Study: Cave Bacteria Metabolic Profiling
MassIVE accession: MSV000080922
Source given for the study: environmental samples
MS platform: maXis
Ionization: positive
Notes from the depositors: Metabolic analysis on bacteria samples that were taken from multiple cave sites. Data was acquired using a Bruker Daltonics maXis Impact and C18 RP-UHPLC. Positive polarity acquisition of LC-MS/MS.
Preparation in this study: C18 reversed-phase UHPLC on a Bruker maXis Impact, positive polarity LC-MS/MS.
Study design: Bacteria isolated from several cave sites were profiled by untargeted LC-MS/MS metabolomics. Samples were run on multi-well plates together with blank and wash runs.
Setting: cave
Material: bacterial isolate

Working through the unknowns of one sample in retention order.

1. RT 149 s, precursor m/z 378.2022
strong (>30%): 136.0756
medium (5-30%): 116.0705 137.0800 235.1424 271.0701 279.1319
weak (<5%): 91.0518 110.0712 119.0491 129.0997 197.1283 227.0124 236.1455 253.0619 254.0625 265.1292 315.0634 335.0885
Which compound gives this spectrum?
[M+H]+ of C19H27N3O5; probably Tyr-Val-Pro, CC(C)C(NC(=O)C(N)Cc1ccc(O)cc1)C(=O)N1CCCC1C(=O)O or a near isomer. Likely class: Carboxylic acids and derivatives.
Chance of each structure for C19H27N3O5 [M+H]+: Tyr-Val-Pro, CC(C)C(NC(=O)C(N)Cc1ccc(O)cc1)C(=O)N1CCCC1C(=O)O, p=0.76; none of these, p=0.24
Peaks: 279.1319 C14H19N2O4+ (C5H9NO lost); 235.1424 C13H19N2O2+; 136.0756 C8H10NO+; 119.0491 C8H7O+; 116.0705 C5H10NO2+

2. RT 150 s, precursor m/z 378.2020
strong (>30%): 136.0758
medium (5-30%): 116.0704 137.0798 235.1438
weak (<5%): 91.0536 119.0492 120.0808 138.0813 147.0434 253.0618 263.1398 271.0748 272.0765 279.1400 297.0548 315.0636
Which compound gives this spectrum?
[M+H]+ of C19H27N3O5; probably Tyr-Val-Pro, CC(C)C(NC(=O)C(N)Cc1ccc(O)cc1)C(=O)N1CCCC1C(=O)O or a near isomer. Likely class: Carboxylic acids and derivatives.
Chance of each structure for C19H27N3O5 [M+H]+: Tyr-Val-Pro, CC(C)C(NC(=O)C(N)Cc1ccc(O)cc1)C(=O)N1CCCC1C(=O)O, p=0.76; none of these, p=0.24
Peaks: 235.1438 C13H19N2O2+; 136.0758 C8H10NO+; 120.0808 C8H10N+; 116.0704 C5H10NO2+; 91.0536 C7H7+

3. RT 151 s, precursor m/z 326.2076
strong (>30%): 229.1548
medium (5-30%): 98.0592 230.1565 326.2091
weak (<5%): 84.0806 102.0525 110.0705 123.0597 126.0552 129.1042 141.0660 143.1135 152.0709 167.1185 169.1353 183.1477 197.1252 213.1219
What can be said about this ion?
Tentatively Pro-Pro-Ile, CCC(C)C(NC(=O)C1CCCN1C(=O)C1CCCN1)C(=O)O or a related isomer (C16H27N3O4, [M+H]+). Likely class: Polypeptides.
Chance of each structure for C16H27N3O4 [M+H]+: Pro-Pro-Ile, CCC(C)C(NC(=O)C1CCCN1C(=O)C1CCCN1)C(=O)O, p=0.12; Pro-Pro-Leu, CC(C)CC(NC(=O)C1CCCN1C(=O)C1CCCN1)C(=O)O, p=0.03; none of these, p=0.85
Peaks: 326.2091 C16H28N3O4+ (precursor); 229.1548 C11H21N2O3+ (C5H7NO lost); 183.1477 C10H19N2O+; 167.1185 C9H15N2O+; 126.0552 C6H8NO2+; 110.0705 C5H8N3+; 98.0592 C5H8NO+

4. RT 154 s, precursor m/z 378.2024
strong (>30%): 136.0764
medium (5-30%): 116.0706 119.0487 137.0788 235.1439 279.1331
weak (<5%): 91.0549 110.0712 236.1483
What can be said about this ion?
[M+H]+ of C19H27N3O5; probably Tyr-Val-Pro, CC(C)C(NC(=O)C(N)Cc1ccc(O)cc1)C(=O)N1CCCC1C(=O)O or a near isomer. Likely class: Carboxylic acids and derivatives.
Chance of each structure for C19H27N3O5 [M+H]+: Tyr-Val-Pro, CC(C)C(NC(=O)C(N)Cc1ccc(O)cc1)C(=O)N1CCCC1C(=O)O, p=0.79; none of these, p=0.21
Peaks: 279.1331 C14H19N2O4+ (C5H9NO lost); 235.1439 C13H19N2O2+; 136.0764 C8H10NO+; 119.0487 C8H7O+; 116.0706 C5H10NO2+

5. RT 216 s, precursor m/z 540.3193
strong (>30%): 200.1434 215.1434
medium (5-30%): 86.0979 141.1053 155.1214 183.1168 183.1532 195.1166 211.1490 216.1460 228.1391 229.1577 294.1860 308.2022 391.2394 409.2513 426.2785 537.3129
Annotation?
Tentative composition C29H42N5O5+. This ion alone may not settle the call.
Peaks: 409.2513 C25H33N2O3+; 391.2394 C25H31N2O2+; 308.2022 C21H26NO+; 294.1860 C20H24NO+; 229.1577 C16H21O+; 228.1391 C15H18NO+; 215.1434 C15H19O+; 211.1490 C16H19+; 200.1434 C14H18N+; 195.1166 C15H15+; 183.1168 C14H15+; 86.0979 C5H12N+

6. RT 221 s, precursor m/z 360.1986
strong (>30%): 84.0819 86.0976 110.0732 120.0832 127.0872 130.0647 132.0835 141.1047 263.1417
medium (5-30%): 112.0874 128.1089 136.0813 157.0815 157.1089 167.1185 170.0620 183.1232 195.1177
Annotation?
Small ions: 128.1089 C7H14NO+, 86.0976 C5H12N+, 84.0819 C5H10N+.

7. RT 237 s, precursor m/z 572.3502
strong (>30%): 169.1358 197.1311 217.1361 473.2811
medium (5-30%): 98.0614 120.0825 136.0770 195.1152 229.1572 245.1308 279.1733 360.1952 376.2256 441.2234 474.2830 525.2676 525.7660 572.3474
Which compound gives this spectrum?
Tentatively CC(C)CC(NC(=O)C(Cc1ccccc1)NC(=O)C1CCCN1C(=O)C1CCCN1C(=O)C(N)C(C)C)C(=O)O or a related isomer (C30H45N5O6, [M+H]+). Likely class: Polypeptides.
Chance of each structure for C30H45N5O6 [M+H]+: CC(C)CC(NC(=O)C(Cc1ccccc1)NC(=O)C1CCCN1C(=O)C1CCCN1C(=O)C(N)C(C)C)C(=O)O, p=0.53; CCC(C)C(NC(=O)C(Cc1ccccc1)NC(=O)C1CCCN1C(=O)C1CCCN1C(=O)C(N)C(C)C)C(=O)O (in silico), p=0.05; none of these, p=0.42
Peaks: 572.3474 C30H46N5O6+ (precursor); 473.2811 C25H37N4O5+ (C5H9NO lost); 441.2234 C26H33O6+; 360.1952 C19H26N3O4+; 217.1361 C13H17N2O+; 197.1311 C15H17+; 136.0770 C8H10NO+; 120.0825 C8H10N+; 98.0614 C5H8NO+

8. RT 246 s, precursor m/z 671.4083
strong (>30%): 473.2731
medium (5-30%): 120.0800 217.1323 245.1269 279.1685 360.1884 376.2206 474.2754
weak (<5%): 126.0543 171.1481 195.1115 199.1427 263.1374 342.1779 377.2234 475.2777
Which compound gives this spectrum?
Tentatively CC(C)CC(NC(=O)C(Cc1ccccc1)NC(=O)C1CCCN1C(=O)C1CCCN1C(=O)C(NC(=O)C(N)C(C)C)C(C)C)C(=O)O or a related isomer (C35H54N6O7, [M+H]+). Likely class: Polypeptides.
Chance of each structure for C35H54N6O7 [M+H]+: CC(C)CC(NC(=O)C(Cc1ccccc1)NC(=O)C1CCCN1C(=O)C1CCCN1C(=O)C(NC(=O)C(N)C(C)C)C(C)C)C(=O)O, p=0.58; CCC(C)C(NC(=O)C(Cc1ccccc1)NC(=O)C1CCCN1C(=O)C1CCCN1C(=O)C(NC(=O)C(N)C(C)C)C(C)C)C(=O)O (in silico), p=0.05; none of these, p=0.37
Peaks: 126.0543 C6H8NO2+; 120.0800 C8H10N+

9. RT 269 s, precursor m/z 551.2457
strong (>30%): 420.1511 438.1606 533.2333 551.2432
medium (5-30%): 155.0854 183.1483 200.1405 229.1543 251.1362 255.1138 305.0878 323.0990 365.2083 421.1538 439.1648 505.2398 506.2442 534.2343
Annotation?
C27H36N4NaO7+; most likely C27H36N4O7 as [M+Na]+. No structure assigned. This scan alone may not settle the call.
Peaks: 551.2432 C27H36N4NaO7+ (precursor); 533.2333 C27H34N4NaO6+ (H2O lost); 505.2398 C26H34N4NaO5+ (CH2O2 lost); 438.1606 C21H25N3NaO6+; 420.1511 C21H23N3NaO5+; 155.0854 C12H11+

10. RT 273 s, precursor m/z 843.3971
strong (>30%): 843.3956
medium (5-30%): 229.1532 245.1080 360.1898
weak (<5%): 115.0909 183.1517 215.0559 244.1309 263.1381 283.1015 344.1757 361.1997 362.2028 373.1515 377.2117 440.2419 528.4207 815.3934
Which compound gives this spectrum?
Tentative composition C41H56N8NaO10+. This ion alone may not settle the call.

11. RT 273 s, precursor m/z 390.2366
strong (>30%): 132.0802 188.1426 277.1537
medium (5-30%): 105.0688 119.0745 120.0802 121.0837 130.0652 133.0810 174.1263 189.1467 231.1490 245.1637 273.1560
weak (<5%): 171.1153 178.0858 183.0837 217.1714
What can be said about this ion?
Tentative composition C21H32N3O4+.
Peaks: 277.1537 C15H21N2O3+; 245.1637 C15H21N2O+; 231.1490 C14H19N2O+; 217.1714 C14H21N2+; 188.1426 C13H18N+; 178.0858 C10H12NO2+; 174.1263 C12H16N+; 171.1153 C13H15+; 132.0802 C9H10N+; 130.0652 C9H8N+; 120.0802 C8H10N+; 105.0688 C8H9+

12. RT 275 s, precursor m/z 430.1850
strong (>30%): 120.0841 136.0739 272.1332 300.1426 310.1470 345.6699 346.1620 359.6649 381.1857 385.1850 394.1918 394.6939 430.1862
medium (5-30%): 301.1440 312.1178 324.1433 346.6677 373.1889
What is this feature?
Precursor loses C5H7NO3 to 301.1440.

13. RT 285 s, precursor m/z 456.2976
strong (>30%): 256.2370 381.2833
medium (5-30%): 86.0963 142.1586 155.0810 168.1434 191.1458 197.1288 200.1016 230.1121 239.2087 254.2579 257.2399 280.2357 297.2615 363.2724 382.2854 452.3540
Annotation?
Small ions: 142.1586 C9H20N+, 86.0963 C5H12N+.

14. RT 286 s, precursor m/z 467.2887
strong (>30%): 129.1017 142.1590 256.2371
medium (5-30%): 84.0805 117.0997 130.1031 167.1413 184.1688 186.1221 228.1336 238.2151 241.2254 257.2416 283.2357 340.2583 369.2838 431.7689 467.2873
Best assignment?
Small ions: 142.1590 C9H20N+, 84.0805 C5H10N+.

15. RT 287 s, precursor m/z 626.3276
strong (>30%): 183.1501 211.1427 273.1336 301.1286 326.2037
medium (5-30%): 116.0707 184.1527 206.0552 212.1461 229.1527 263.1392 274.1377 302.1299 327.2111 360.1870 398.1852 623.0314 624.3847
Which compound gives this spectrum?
C31H44N7O7+; most likely C31H43N7O7 as [M+H]+. No structure assigned.
Peaks: 398.1852 C20H24N5O4+; 360.1870 C14H26N5O6+; 326.2037 C11H28N5O6+; 263.1392 C14H19N2O3+; 229.1527 C11H21N2O3+; 206.0552 C9H8N3O3+; 183.1501 C10H19N2O+; 116.0707 C5H10NO2+

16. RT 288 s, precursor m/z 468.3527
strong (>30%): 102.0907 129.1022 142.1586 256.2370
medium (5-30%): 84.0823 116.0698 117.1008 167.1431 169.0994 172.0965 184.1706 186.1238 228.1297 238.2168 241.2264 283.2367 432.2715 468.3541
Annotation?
C24H46N5O4+; most likely C24H45N5O4 as [M+H]+. No structure assigned. Likely class: Carboxylic acids and derivatives. This scan alone may not settle the call.
Peaks: 468.3541 C24H46N5O4+ (precursor); 283.2367 C16H31N2O2+; 256.2370 C14H30N3O+; 241.2264 C14H29N2O+; 238.2168 C15H28NO+; 186.1238 C8H16N3O2+; 184.1706 C11H22NO+; 172.0965 C8H14NO3+; 169.0994 C13H13+; 167.1431 C11H19O+; 142.1586 C9H20N+; 129.1022 C6H13N2O+; 116.0698 C5H10NO2+; 102.0907 C5H12NO+; 84.0823 C5H10N+

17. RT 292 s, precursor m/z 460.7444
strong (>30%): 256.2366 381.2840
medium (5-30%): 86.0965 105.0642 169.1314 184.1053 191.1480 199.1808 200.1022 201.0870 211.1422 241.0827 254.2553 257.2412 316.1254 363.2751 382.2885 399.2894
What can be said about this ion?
Small ions: 105.0642 C3H9N2O2+, 86.0965 C5H12N+.

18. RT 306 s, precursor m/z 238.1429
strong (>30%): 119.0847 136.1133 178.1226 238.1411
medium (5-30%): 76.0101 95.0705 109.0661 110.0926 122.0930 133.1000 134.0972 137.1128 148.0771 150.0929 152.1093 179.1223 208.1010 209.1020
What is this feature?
Tentative composition C13H20NO3+.
Peaks: 178.1226 C11H16NO+ (C2H4O2 lost); 150.0929 C9H12NO+ (C4H8O2 lost); 148.0771 C9H10NO+ (C4H10O2 lost); 136.1133 C9H14N+; 134.0972 C9H12N+; 133.1000 C10H13+; 119.0847 C9H11+; 109.0661 C7H9O+

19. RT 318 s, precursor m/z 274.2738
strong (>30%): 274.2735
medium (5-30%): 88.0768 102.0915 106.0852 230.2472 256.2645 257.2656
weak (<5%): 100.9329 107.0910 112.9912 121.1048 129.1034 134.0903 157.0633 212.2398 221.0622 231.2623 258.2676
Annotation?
Tentative composition C16H36NO2+.
Chance of each structure: Palmitic acid, CCCCCCCCCCCCCCCC(=O)O as [M+NH4]+, p=0.30; Lauryldiethanolamine, CCCCCCCCCCCCN(CCO)CCO as [M+H]+, p=0.23; Methyl pentadecanoate, CCCCCCCCCCCCCCC(=O)OC as [M+NH4]+, p=0.03; none of these, p=0.44
Peaks: 274.2735 C16H36NO2+ (precursor); 256.2645 C16H34NO+ (H2O lost); 230.2472 C14H32NO+ (C2H4O lost); 212.2398 C14H30N+ (C2H6O2 lost); 106.0852 C4H12NO2+; 102.0915 C5H12NO+; 88.0768 C4H10NO+

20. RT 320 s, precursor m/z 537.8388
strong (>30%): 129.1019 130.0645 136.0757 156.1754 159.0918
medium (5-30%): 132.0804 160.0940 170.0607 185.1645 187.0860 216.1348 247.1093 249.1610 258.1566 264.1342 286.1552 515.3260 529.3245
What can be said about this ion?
Small ions: 156.1754 C10H22N+.

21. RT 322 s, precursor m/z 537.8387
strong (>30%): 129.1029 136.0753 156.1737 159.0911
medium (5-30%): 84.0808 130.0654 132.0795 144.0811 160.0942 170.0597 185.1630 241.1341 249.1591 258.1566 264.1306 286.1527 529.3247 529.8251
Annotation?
Small ions: 156.1737 C10H22N+, 84.0808 C5H10N+.

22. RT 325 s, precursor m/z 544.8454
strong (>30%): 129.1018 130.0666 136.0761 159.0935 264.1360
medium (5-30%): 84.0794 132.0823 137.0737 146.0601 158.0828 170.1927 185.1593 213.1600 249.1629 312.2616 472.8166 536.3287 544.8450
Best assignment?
Small ions: 84.0794 C5H10N+.

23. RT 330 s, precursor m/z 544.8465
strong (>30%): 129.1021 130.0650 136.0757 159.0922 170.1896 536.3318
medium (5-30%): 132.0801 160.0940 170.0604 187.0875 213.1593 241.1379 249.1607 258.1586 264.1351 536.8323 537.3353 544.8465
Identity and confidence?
Small ions: 170.1896 C11H24N+.

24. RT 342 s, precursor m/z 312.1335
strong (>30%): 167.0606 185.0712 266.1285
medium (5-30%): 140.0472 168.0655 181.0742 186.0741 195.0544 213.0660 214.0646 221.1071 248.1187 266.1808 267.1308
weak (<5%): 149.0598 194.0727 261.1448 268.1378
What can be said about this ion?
Tentatively CC(C)C(NC(=O)c1cc2c(cn1)[nH]c1ccccc12)C(=O)O (C17H17N3O3, [M+H]+).
Chance of each structure for C17H17N3O3 [M+H]+: CC(C)C(NC(=O)c1cc2c(cn1)[nH]c1ccccc12)C(=O)O, p=0.56; CC(C)C(NC(=O)c1nccc2c1[nH]c1ccccc12)C(=O)O (in silico), p=0.05; none of these, p=0.39
Peaks: 266.1285 C16H16N3O+ (CH2O2 lost); 248.1187 C16H14N3+ (CH2O2 + H2O lost); 221.1071 C15H13N2+ (C2H5NO3 lost); 213.0660 C12H9N2O2+ (C5H9NO lost); 195.0544 C12H7N2O+; 185.0712 C11H9N2O+; 167.0606 C11H7N2+; 149.0598 C9H9O2+

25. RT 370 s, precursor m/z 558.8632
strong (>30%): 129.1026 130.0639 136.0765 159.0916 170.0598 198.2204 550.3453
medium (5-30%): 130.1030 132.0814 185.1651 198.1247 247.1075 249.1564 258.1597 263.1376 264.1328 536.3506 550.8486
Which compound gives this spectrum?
Unassigned.
